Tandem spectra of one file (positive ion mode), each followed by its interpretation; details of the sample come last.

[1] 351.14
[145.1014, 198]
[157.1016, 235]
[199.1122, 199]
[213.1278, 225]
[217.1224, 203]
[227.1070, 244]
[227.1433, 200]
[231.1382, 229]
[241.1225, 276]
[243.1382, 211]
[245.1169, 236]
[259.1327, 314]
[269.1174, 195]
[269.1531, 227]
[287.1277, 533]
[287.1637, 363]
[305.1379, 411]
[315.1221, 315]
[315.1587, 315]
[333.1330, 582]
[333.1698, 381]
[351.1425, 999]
Reads as calcium adduct ion (CaC18H28O2Cl+). Confidence 0.52. RT 5.5 min.

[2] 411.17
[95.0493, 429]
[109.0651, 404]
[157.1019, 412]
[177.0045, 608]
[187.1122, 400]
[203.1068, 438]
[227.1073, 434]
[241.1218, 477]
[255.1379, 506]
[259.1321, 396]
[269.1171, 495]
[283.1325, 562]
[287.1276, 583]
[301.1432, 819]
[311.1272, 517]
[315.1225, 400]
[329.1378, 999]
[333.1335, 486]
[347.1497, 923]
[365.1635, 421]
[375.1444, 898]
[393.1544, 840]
Reads as calcium adduct ion (CaC16H34NO6Cl+). A better scan would help confirm this. Confidence 0.72. RT 5.2 min.

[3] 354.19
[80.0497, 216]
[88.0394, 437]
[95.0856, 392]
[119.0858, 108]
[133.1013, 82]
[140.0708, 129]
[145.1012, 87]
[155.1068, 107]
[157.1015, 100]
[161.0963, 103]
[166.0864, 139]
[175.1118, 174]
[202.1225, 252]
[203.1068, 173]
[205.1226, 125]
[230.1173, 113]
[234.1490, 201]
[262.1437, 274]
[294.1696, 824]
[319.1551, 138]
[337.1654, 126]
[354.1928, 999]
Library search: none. No formula scored well. Low-mass fragments fit 166.0864 C9H12NO2+, 155.1068 C9H15O2+, 140.0708 C7H10NO2+, 119.0858 C9H11+, 95.0856 C7H11+, 88.0394 C3H6NO2+, 80.0497 C5H6N+. RT 5.6 min.

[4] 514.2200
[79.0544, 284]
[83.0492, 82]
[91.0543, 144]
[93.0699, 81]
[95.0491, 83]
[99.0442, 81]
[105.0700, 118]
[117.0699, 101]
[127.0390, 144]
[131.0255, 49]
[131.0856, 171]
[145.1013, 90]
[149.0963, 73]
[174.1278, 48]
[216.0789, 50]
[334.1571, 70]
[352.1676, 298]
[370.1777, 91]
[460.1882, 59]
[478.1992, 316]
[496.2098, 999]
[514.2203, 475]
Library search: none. No formula scored well. Low-mass fragments fit 149.0963 C10H13O+, 131.0856 C10H11+, 127.0390 C6H7O3+, 117.0699 C9H9+, 105.0700 C8H9+, 99.0442 C5H7O2+, 95.0491 C6H7O+, 93.0699 C7H9+, 91.0543 C7H7+, 83.0492 C5H7O+, 79.0544 C6H7+. RT 5.3 min.

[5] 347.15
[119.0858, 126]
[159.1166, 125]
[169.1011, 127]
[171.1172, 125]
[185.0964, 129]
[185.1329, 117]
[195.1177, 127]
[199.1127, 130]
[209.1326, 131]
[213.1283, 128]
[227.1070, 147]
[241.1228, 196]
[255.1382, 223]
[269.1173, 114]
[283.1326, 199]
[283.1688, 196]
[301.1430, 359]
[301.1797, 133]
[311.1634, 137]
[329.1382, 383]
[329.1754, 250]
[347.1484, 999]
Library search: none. No formula scored well. Low-mass fragments fit 171.1172 C13H15+, 169.1011 C13H13+, 159.1166 C12H15+, 119.0858 C9H11+. RT 5.5 min.

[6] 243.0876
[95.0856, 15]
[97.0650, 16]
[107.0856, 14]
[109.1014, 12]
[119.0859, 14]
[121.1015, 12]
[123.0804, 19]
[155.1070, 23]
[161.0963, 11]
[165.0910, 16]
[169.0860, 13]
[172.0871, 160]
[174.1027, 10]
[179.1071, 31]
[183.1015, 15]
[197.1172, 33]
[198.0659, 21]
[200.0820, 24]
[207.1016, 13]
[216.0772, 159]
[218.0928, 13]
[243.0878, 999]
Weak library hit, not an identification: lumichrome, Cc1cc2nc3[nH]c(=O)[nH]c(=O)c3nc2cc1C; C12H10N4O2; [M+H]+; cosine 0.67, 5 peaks. No formula scored well. Low-mass fragments fit 172.0871 C10H10N3+, 155.1070 C9H15O2+, 123.0804 C8H11O+, 109.1014 C8H13+, 107.0856 C8H11+, 97.0650 C6H9O+, 95.0856 C7H11+. RT 5.3 min.

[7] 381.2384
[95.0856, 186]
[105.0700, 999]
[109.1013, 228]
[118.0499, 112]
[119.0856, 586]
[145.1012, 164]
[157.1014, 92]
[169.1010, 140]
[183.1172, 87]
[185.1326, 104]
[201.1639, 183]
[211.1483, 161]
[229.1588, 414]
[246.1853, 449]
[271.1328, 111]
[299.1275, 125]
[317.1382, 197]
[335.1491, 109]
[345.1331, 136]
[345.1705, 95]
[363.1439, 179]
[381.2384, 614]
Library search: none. No formula scored well. Low-mass fragments fit 169.1010 C13H13+, 119.0856 C9H11+, 118.0499 C4H8NO3+, 109.1013 C8H13+, 105.0700 C8H9+, 95.0856 C7H11+. RT 5.3 min.

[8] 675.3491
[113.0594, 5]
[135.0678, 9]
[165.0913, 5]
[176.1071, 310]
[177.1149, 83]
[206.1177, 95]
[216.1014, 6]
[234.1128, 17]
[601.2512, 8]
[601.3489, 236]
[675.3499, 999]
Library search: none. No formula scored well. RT 5.7 min.

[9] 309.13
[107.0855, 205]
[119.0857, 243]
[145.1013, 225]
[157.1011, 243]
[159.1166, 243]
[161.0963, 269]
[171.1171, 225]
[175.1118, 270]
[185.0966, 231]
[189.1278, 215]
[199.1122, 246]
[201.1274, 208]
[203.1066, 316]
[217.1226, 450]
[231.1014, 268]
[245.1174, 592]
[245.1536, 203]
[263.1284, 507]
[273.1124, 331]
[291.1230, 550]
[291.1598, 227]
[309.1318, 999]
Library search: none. No formula scored well. Low-mass fragments fit 171.1171 C13H15+, 159.1166 C12H15+, 119.0857 C9H11+, 107.0855 C8H11+. RT 5.2 min.

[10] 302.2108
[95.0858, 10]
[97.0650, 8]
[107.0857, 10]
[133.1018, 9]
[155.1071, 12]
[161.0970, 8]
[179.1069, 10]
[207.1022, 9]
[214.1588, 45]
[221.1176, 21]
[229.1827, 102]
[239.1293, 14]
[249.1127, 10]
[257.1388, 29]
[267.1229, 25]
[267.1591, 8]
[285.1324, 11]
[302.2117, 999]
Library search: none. No formula scored well. Low-mass fragments fit 155.1071 C9H15O2+, 107.0857 C8H11+, 97.0650 C6H9O+, 95.0858 C7H11+. RT 5.4 min.

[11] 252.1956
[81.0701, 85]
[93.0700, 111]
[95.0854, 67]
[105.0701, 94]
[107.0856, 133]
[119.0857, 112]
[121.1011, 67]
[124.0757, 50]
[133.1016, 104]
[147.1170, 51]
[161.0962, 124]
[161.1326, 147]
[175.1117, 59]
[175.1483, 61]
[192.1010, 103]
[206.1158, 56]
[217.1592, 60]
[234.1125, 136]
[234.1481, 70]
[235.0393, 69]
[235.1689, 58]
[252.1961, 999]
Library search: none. No formula scored well. Low-mass fragments fit 161.1326 C12H17+, 147.1170 C11H15+, 124.0757 C7H10NO+, 121.1011 C9H13+, 119.0857 C9H11+, 107.0856 C8H11+, 105.0701 C8H9+, 95.0854 C7H11+, 93.0700 C7H9+, 81.0701 C6H9+. RT 5.3 min.

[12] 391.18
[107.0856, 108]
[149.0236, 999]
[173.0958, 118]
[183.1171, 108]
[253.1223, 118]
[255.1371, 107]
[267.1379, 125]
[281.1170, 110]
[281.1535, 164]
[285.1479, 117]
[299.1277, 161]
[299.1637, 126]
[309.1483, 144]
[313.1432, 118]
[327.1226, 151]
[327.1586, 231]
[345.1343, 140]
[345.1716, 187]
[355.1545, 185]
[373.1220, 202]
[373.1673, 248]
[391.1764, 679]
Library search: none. No formula scored well. Low-mass fragments fit 107.0856 C8H11+. RT 5.4 min.

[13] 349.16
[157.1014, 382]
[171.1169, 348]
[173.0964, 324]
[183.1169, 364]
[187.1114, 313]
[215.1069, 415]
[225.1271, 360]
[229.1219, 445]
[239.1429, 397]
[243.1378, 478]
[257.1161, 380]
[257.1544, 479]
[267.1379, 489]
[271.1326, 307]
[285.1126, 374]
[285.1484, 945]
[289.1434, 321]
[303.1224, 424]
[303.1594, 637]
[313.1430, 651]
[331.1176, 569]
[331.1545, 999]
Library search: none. No formula scored well. Low-mass fragments fit 171.1169 C13H15+. RT 5.5 min.

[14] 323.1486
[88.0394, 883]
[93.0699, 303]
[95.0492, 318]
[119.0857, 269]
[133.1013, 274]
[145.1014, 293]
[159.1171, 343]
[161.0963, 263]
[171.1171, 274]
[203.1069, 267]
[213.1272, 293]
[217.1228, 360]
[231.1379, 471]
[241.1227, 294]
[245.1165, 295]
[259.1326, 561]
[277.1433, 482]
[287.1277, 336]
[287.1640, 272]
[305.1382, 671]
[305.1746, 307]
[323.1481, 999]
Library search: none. No formula scored well. Low-mass fragments fit 171.1171 C13H15+, 159.1171 C12H15+, 119.0857 C9H11+, 95.0492 C6H7O+, 93.0699 C7H9+, 88.0394 C3H6NO2+. RT 5.5 min.

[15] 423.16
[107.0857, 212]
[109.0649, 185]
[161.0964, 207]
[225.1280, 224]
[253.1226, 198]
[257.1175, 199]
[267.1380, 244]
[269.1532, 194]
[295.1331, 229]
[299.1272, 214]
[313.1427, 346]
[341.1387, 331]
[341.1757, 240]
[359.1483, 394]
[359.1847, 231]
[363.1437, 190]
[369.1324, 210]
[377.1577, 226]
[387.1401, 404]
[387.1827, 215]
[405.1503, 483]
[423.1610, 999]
Likely metal adduct ion. Confidence 0.60. RT 5.3 min.

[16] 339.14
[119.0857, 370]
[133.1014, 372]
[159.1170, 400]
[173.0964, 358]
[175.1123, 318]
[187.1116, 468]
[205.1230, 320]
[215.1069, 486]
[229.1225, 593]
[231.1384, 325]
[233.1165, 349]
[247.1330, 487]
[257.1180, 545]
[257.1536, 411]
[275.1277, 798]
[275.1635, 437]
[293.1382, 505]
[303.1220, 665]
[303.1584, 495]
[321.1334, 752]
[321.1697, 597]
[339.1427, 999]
Reads as calcium adduct ion (CaC17H28O2Cl+). Confidence 0.60. RT 5.4 min.

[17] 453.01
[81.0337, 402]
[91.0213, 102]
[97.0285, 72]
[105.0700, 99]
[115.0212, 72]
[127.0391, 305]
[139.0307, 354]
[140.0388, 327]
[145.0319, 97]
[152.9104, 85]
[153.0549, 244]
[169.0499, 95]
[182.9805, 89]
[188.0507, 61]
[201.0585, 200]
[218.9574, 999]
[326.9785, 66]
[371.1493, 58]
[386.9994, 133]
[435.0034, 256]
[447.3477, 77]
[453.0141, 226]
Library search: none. No formula scored well. Low-mass fragments fit 169.0499 C8H9O4+, 153.0549 C8H9O3+, 127.0391 C6H7O3+, 105.0700 C8H9+, 97.0285 C5H5O2+, 81.0337 C5H5O+. RT 5.4 min.

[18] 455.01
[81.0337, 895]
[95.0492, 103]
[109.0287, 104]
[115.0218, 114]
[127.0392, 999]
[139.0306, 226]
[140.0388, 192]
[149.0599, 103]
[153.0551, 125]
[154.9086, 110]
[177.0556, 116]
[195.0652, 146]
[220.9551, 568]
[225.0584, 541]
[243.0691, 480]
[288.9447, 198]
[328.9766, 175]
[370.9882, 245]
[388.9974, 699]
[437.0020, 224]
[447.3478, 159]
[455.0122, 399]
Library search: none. No formula scored well. Low-mass fragments fit 153.0551 C8H9O3+, 127.0392 C6H7O3+, 109.0287 C6H5O2+, 95.0492 C6H7O+, 81.0337 C5H5O+. RT 5.6 min.

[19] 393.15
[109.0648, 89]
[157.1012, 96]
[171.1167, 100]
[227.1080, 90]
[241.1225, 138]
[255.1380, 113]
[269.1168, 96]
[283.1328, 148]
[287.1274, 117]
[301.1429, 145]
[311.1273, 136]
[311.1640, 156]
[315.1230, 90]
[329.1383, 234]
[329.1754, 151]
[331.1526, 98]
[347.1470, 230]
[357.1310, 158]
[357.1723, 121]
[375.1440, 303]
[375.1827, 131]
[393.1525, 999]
Reads as calcium adduct ion (CaC15H31NO6S+). Confidence 0.52. RT 5.4 min.

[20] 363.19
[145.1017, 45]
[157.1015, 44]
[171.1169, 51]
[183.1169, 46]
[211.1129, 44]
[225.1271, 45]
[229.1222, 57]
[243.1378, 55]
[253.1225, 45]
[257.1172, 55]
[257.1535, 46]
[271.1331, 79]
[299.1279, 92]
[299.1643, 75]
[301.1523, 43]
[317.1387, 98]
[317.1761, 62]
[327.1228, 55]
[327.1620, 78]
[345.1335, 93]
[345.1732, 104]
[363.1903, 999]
Reads as calcium adduct ion (CaC13H34NO6Na+). Confidence 0.71. RT 5.3 min.

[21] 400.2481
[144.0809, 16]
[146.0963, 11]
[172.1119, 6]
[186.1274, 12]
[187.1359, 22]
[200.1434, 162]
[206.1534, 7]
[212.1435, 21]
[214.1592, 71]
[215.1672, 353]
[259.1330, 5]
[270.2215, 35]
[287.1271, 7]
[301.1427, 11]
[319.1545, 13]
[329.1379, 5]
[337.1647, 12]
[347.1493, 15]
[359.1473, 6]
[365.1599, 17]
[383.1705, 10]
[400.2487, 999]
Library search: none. No formula scored well. RT 5.7 min.

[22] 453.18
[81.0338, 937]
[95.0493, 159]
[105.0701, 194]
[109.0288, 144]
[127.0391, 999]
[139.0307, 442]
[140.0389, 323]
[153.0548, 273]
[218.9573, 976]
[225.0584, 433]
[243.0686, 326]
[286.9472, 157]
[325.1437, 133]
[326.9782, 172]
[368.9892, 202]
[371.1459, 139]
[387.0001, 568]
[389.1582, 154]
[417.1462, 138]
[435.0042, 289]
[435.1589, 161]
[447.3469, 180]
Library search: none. No formula scored well. Low-mass fragments fit 153.0548 C8H9O3+, 127.0391 C6H7O3+, 109.0288 C6H5O2+, 105.0701 C8H9+, 95.0493 C6H7O+, 81.0338 C5H5O+. RT 5.5 min.

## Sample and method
Source given for the study: environmental samples
Acquired on: Q Exactive
Method: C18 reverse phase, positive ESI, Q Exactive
Latitude and longitude as deposited: 34.85 N, 121.47 W
Material: seawater dissolved organic matter
Extract: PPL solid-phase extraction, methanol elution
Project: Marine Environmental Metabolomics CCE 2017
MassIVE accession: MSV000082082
